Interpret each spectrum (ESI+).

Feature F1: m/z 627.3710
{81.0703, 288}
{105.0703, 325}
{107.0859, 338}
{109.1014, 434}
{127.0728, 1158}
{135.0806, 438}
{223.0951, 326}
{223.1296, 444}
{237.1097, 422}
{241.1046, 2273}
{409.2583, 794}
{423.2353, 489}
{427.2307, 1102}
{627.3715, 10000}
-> Fragments with one fitting formula: 135.0806 C9H11O+, 109.1014 C8H13+, 107.0859 C8H11+, 105.0703 C8H9+, 81.0703 C6H9+. Elutes at 11.5 min.

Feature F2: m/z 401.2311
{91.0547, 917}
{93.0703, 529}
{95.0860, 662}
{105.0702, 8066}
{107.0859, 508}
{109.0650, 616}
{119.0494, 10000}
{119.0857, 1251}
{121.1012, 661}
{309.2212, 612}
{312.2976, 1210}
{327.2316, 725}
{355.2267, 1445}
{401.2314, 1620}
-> Neutral losses: CH2O2 to 355.2267. Ranked ion formulas (unconfirmed): C24H33O5+ 0.67. Under C24H33O5+: assigned ions: 355.2267 C23H31O3+, 327.2316 C22H31O2+, 309.2212 C22H29O+, 121.1012 C9H13+, 119.0857 C9H11+, 119.0494 C8H7O+, 109.0650 C7H9O+, 107.0859 C8H11+, 105.0702 C8H9+, 95.0860 C7H11+, 93.0703 C7H9+, 91.0547 C7H7+. Elutes at 11.5 min.

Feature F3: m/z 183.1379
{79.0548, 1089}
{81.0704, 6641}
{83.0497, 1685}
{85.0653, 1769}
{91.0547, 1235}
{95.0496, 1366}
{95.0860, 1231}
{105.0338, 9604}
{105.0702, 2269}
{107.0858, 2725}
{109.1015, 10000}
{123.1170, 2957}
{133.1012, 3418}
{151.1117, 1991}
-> Ion C11H19O2+, likely [M+H]+ of C11H18O2; structure open. Elutes at 11.5 min.
Annotated peaks: 151.1117 = C10H15O+ | 133.1012 = C10H13+ | 123.1170 = C9H15+ | 109.1015 = C8H13+ | 107.0858 = C8H11+ | 105.0702 = C8H9+ | 95.0860 = C7H11+ | 95.0496 = C6H7O+ | 91.0547 = C7H7+ | 85.0653 = C5H9O+ | 83.0497 = C5H7O+ | 81.0704 = C6H9+ | 79.0548 = C6H7+

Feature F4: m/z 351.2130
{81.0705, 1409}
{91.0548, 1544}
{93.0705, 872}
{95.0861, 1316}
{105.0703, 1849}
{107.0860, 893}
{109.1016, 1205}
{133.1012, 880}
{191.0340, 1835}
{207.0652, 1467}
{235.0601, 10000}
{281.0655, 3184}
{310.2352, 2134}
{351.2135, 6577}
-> Tentative composition C18H32NaO5+. This scan alone may not settle the call. Elutes at 11.5 min.

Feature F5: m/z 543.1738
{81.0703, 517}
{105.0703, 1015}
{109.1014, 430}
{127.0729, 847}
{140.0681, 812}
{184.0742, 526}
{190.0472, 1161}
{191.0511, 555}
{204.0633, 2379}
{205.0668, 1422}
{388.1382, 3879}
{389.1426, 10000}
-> Fragments with one fitting formula: 105.0703 C8H9+, 81.0703 C6H9+. Elutes at 11.5 min.

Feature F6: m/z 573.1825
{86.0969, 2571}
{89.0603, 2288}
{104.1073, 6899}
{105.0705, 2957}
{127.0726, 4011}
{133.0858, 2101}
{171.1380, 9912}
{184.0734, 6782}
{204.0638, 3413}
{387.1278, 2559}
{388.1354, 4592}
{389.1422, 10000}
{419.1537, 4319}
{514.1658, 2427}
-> Fragments with one fitting formula: 171.1380 C10H19O2+, 133.0858 C6H13O3+, 105.0705 C8H9+, 104.1073 C5H14NO+, 89.0603 C4H9O2+, 86.0969 C5H12N+. Elutes at 11.5 min.

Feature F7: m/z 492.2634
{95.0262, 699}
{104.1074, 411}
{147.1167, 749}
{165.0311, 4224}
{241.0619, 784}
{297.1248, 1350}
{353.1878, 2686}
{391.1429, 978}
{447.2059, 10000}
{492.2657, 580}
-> Neutral losses: C2H7N to 447.2059. Fragments with one fitting formula: 147.1167 C11H15+. Elutes at 11.5 min.

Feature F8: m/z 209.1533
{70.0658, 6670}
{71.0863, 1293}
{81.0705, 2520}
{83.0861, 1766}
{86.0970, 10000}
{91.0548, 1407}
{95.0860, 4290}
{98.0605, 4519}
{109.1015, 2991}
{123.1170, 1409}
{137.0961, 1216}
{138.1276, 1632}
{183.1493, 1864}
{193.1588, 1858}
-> Fragments with one fitting formula: 138.1276 C9H16N+, 137.0961 C9H13O+, 123.1170 C9H15+, 109.1015 C8H13+, 95.0860 C7H11+, 91.0548 C7H7+, 86.0970 C5H12N+, 83.0861 C6H11+, 81.0705 C6H9+, 71.0863 C5H11+. Elutes at 11.6 min.

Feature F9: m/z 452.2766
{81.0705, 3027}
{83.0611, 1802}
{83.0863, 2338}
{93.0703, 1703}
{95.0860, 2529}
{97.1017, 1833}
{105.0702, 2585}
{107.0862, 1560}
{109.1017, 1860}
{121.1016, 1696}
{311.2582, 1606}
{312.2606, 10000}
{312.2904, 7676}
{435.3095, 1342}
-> The ion is C21H43NO7P+. Likely class: Glycerophospholipids. This scan alone may not settle the call. Elutes at 11.6 min.
Annotated peaks: 312.2904 = C19H38NO2+ | 311.2582 = C19H35O3+ | 121.1016 = C9H13+ | 109.1017 = C8H13+ | 107.0862 = C8H11+ | 105.0702 = C8H9+ | 97.1017 = C7H13+ | 95.0860 = C7H11+ | 93.0703 = C7H9+ | 83.0863 = C6H11+ | 81.0705 = C6H9+

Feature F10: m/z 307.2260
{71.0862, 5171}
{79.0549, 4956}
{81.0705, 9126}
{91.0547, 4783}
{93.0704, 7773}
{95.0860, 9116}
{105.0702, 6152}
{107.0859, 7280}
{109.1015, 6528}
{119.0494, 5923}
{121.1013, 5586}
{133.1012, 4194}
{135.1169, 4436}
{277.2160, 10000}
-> A weak lead: MG 16:3, C19H32O4, [M+H-H2O]+. Elutes at 11.6 min.
Annotated peaks: 277.2160 = C18H29O2+ | 135.1169 = C10H15+ | 133.1012 = C10H13+ | 121.1013 = C9H13+ | 119.0494 = C8H7O+ | 109.1015 = C8H13+ | 107.0859 = C8H11+ | 105.0702 = C8H9+ | 95.0860 = C7H11+ | 93.0704 = C7H9+ | 91.0547 = C7H7+ | 81.0705 = C6H9+ | 79.0549 = C6H7+ | 71.0862 = C5H11+

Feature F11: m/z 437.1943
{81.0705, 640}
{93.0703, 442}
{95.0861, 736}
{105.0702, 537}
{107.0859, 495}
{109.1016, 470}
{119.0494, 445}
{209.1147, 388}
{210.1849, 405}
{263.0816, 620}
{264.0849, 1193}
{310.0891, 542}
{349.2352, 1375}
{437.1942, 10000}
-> Tentative composition C24H30NaO6+. This scan alone may not settle the call. Elutes at 11.6 min.
Ranked candidates for C24H30O6 [M+Na]+: Eplerenone, COC(=O)C1CC2=CC(=O)CCC2(C)C23OC2CC2(C)C(CCC24CCC(=O)O4)C13 0.14 | other 0.86
Annotated peaks: 437.1942 = C24H30NaO6+ (precursor) | 209.1147 = C10H18NaO3+ | 119.0494 = C8H7O+ | 109.1016 = C8H13+ | 107.0859 = C8H11+ | 105.0702 = C8H9+ | 95.0861 = C7H11+ | 93.0703 = C7H9+ | 81.0705 = C6H9+

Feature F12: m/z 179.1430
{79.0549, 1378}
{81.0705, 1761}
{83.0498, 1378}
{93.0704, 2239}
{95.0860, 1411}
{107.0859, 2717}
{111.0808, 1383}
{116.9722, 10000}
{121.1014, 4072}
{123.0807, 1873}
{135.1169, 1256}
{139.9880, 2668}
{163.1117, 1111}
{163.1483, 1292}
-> The ion is C12H19O+. Elutes at 11.7 min.
Annotated peaks: 163.1117 = C11H15O+ | 135.1169 = C10H15+ | 123.0807 = C8H11O+ | 121.1014 = C9H13+ | 111.0808 = C7H11O+ | 107.0859 = C8H11+ | 95.0860 = C7H11+ | 93.0704 = C7H9+ | 83.0498 = C5H7O+ | 81.0705 = C6H9+ | 79.0549 = C6H7+

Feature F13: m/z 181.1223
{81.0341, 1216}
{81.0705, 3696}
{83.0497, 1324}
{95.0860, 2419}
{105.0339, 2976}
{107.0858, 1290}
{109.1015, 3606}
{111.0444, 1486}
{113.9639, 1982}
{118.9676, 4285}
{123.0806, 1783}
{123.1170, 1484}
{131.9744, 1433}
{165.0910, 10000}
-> Ion C11H17O2+, likely [M+H]+ of C11H16O2; structure open. Elutes at 11.7 min.
Annotated peaks: 165.0910 = C10H13O2+ | 123.1170 = C9H15+ | 123.0806 = C8H11O+ | 111.0444 = C6H7O2+ | 109.1015 = C8H13+ | 107.0858 = C8H11+ | 95.0860 = C7H11+ | 83.0497 = C5H7O+ | 81.0705 = C6H9+ | 81.0341 = C5H5O+

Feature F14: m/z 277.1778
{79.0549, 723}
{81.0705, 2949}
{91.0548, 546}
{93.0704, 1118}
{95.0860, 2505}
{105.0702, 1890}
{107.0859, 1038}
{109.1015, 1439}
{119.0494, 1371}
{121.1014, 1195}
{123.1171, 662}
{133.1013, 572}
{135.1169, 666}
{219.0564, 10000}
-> Tentative composition C15H26NaO3+. Elutes at 11.7 min.
Annotated peaks: 135.1169 = C10H15+ | 133.1013 = C10H13+ | 123.1171 = C9H15+ | 121.1014 = C9H13+ | 119.0494 = C8H7O+ | 109.1015 = C8H13+ | 107.0859 = C8H11+ | 105.0702 = C8H9+ | 95.0860 = C7H11+ | 93.0704 = C7H9+ | 91.0548 = C7H7+ | 81.0705 = C6H9+ | 79.0549 = C6H7+

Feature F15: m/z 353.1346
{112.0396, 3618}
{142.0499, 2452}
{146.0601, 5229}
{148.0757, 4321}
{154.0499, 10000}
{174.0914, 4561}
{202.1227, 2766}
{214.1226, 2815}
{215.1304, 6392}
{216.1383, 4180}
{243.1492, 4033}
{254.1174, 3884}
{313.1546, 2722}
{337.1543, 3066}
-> Ranked ion formulas (unconfirmed): C16H21N2O7+ 0.60. The first would be C16H20N2O7 as [M+H]+. Under C16H21N2O7+: peaks explained: 216.1383 C14H18NO+, 214.1226 C14H16NO+, 202.1227 C13H16NO+, 174.0914 C11H12NO+, 154.0499 C7H8NO3+, 148.0757 C9H10NO+, 146.0601 C9H8NO+, 142.0499 C6H8NO3+, 112.0396 C5H6NO2+. Elutes at 11.7 min.

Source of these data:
Source given for the study: Streptomyces
Instrument: Q Exactive
Extract: methanol
Project: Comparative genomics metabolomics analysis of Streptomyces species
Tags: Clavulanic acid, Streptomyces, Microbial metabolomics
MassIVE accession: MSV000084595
